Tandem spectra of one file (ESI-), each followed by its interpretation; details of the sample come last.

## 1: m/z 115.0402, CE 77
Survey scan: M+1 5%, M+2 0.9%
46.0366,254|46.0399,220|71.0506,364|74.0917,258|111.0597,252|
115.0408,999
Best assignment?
Likely formula C5H8O3 ([M-H]-, ion C5H7O3-). tR 2.3 min.

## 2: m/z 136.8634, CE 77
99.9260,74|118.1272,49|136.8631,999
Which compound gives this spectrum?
Likely inorganic or metal-containing ion. This scan alone may not settle the call. (p = 0.78) The spectrum may be mixed. tR 2.3 min.

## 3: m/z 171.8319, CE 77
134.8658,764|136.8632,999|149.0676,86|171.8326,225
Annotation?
Likely inorganic or metal-containing ion. This scan alone may not settle the call. (p = 0.78). tR 2.2 min.

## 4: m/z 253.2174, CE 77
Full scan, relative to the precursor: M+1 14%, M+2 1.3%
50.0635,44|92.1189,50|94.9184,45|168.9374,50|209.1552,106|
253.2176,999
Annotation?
Composition C16H29O2-; not identified further. May be an in-source fragment. tR 2.2 min.

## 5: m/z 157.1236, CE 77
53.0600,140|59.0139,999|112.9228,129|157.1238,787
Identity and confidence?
Likely formula C9H18O2 ([M-H]-, ion C9H17O2-). (p = 0.78) The spectrum may be mixed. tR 2.3 min.
Possible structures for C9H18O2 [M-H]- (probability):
Heptyl acetate, CCCCCCCOC(C)=O 0.10
something else 0.90
Annotated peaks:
59.0139 = C2H3O2- (loss of C7H14)
157.1238 = C9H17O2- precursor

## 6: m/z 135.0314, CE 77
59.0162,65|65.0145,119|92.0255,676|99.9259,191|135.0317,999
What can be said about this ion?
Composition C5H3N4O-; not identified further. This scan alone may not settle the call. (p = 0.98) The spectrum may be mixed. tR 2.3 min.
Annotated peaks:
65.0145 = C3HN2- (loss of C2H2N2O)
92.0255 = C4H2N3- (loss of HNCO)
135.0317 = C5H3N4O- precursor

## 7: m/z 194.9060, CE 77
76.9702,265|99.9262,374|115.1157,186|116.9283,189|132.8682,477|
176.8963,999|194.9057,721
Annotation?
Likely inorganic or metal-containing ion. (p = 0.80). tR 2.3 min.

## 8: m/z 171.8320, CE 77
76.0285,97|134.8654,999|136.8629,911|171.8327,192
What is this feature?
Likely inorganic or metal-containing ion. This scan alone may not settle the call. (p = 0.78). tR 2.3 min.

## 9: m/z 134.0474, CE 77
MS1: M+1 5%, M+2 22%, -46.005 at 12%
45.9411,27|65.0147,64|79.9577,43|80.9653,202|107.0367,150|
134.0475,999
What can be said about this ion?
Composition C5H4N5-; not identified further. tR 2.2 min.

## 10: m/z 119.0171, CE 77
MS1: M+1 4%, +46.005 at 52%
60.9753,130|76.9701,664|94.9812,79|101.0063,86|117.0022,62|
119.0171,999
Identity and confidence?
Tentative composition C4H7O2S-. (p = 0.51). tR 2.2 min.
Annotated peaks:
60.9753 = CHOS- (loss of C3H6O)
76.9701 = CHO2S- (loss of C3H6)
101.0063 = C4H5OS- (loss of H2O)
119.0171 = C4H7O2S- precursor

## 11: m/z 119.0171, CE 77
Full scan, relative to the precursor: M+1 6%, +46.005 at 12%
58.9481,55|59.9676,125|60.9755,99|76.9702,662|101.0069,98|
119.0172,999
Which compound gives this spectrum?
Tentative composition C4H7O2S-. Likely class: Sulfonyls. (p = 0.51). tR 2.3 min.
Annotated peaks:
60.9755 = CHOS- (loss of C3H6O)
76.9702 = CHO2S- (loss of C3H6)
101.0069 = C4H5OS- (loss of H2O)
119.0172 = C4H7O2S- precursor

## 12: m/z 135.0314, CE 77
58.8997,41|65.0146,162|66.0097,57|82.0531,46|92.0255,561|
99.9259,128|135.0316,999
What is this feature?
Composition C5H3N4O-; not identified further. Likely class: Imidazopyrimidines. This scan alone may not settle the call. (p = 0.98) The spectrum may be mixed. tR 2.3 min.
Annotated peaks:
65.0146 = C3HN2- (loss of C2H2N2O)
92.0255 = C4H2N3- (loss of HNCO)
135.0316 = C5H3N4O- precursor

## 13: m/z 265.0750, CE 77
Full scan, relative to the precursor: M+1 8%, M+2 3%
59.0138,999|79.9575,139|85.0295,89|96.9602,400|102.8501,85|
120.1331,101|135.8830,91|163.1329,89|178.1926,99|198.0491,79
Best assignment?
Tentative composition C10H17O6S-. This scan alone may not settle the call. (p = 0.87). tR 2.3 min.
Annotated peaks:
59.0138 = C2H3O2-
85.0295 = C4H5O2-
96.9602 = HO4S-

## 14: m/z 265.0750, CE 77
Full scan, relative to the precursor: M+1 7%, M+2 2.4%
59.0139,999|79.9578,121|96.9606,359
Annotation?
Tentative composition C10H17O6S-. This scan alone may not settle the call. (p = 0.85). tR 2.2 min.
Annotated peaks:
59.0139 = C2H3O2-
96.9606 = HO4S-

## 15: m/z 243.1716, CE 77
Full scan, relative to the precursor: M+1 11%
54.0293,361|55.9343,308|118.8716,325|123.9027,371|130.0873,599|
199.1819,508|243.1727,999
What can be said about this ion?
Likely formula C12H24N2O3 ([M-H]-, ion C12H23N2O3-). tR 2.3 min.

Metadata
Species: Escherichia coli
Acquired on: Thermo Orbitrap Exploris 240
Sample: material: bacterial cell pellet; time: 4 h; dose: 4x MIC; strain: clinical isolate
Project: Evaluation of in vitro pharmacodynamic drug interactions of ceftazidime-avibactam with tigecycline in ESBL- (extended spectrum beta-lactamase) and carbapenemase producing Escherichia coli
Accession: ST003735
